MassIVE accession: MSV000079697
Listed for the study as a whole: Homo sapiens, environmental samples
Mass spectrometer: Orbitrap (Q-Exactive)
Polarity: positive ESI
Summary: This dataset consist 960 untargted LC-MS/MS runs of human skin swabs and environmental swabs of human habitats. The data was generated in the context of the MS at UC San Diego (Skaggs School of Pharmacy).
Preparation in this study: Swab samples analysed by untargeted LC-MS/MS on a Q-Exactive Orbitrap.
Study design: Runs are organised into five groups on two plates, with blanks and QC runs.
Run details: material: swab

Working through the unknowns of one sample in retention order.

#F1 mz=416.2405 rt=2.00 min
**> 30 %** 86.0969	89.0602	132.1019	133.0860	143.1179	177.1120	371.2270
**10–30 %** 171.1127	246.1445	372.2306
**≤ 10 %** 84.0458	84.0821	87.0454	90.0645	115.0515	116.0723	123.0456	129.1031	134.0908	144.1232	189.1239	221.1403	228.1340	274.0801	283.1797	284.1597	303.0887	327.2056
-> Low-mass fragments fit 143.1179 C7H15N2O+, 133.0860 C6H13O3+, 132.1019 C6H14NO2+, 89.0602 C4H9O2+, 86.0969 C5H12N+. Often a marker: 133.0860 (polyethylene glycol unit), 89.0602 (polyethylene glycol unit), 86.0969 (leucine or isoleucine immonium); isomers are possible.

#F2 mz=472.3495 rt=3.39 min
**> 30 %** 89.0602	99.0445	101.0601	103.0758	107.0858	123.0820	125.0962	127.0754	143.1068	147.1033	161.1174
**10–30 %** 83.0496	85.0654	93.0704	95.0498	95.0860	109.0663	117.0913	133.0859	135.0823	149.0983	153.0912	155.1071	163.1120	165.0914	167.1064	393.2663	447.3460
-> Ion C22H50NO9+, likely [M+NH4]+ of C22H46O9; structure open. Likely class: Organooxygen compounds. This scan alone may not settle the call. Estimated probability 0.84.
Ranked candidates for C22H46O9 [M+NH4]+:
OCCCOCCCOCCCOCCCOCCCOCCCOCCOCCO (in silico) 0.07
CC(CO)OCC(C)OCC(C)OCC(C)OCC(C)OCC(C)OCCOCCO (in silico) 0.03
not listed 0.90
Fragment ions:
167.1064 = C10H15O2+
165.0914 = C10H13O2+
163.1120 = C11H15O+
161.1174 = C8H17O3+
155.1071 = C9H15O2+
153.0912 = C9H13O2+
143.1068 = C8H15O2+
133.0859 = C6H13O3+
127.0754 = C7H11O2+
117.0913 = C6H13O2+
107.0858 = C8H11+
103.0758 = C5H11O2+
101.0601 = C5H9O2+
99.0445 = C5H7O2+
95.0860 = C7H11+
95.0498 = C6H7O+
93.0704 = C7H9+
89.0602 = C4H9O2+
85.0654 = C5H9O+
83.0496 = C5H7O+

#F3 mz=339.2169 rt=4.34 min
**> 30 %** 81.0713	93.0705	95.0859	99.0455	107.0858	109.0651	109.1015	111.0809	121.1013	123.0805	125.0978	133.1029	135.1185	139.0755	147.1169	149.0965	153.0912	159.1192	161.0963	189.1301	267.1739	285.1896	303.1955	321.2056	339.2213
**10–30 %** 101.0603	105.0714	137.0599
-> Neutral losses: 2 H2O to 303.1955. Low-mass fragments fit 149.0965 C10H13O+, 147.1169 C11H15+, 111.0809 C7H11O+, 109.1015 C8H13+, 109.0651 C7H9O+, 107.0858 C8H11+, 101.0603 C5H9O2+, 95.0859 C7H11+, 93.0705 C7H9+.

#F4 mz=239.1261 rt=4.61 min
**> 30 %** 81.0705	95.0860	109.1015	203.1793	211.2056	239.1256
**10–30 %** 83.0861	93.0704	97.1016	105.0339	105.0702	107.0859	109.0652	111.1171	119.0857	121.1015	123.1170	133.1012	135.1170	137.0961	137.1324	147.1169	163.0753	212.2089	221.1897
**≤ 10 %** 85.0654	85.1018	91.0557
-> The ion is C11H20NaO4+. Likely class: Fatty Acyls. Another ion of the same compound would help confirm this. Estimated probability 0.93.
Fragment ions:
239.1256 = C11H20NaO4+ precursor
147.1169 = C11H15+ loss of H5NaO4
137.1324 = C10H17+
137.0961 = C9H13O+
135.1170 = C10H15+
133.1012 = C10H13+
123.1170 = C9H15+
119.0857 = C9H11+
111.1171 = C8H15+
109.1015 = C8H13+
109.0652 = C7H9O+
107.0859 = C8H11+
105.0702 = C8H9+
105.0339 = C7H5O+
97.1016 = C7H13+
95.0860 = C7H11+
93.0704 = C7H9+
85.1018 = C6H13+
85.0654 = C5H9O+
83.0861 = C6H11+
81.0705 = C6H9+

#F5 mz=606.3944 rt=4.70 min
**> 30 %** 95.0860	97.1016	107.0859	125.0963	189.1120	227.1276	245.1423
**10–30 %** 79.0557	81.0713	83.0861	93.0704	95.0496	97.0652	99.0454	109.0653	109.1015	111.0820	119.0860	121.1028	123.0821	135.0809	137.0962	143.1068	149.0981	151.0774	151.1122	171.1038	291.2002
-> Low-mass fragments fit 151.1122 C10H15O+, 143.1068 C8H15O2+, 137.0962 C9H13O+, 119.0860 C9H11+, 109.1015 C8H13+, 109.0653 C7H9O+, 107.0859 C8H11+, 97.1016 C7H13+, 97.0652 C6H9O+, 95.0860 C7H11+, 95.0496 C6H7O+, 93.0704 C7H9+, 83.0861 C6H11+.
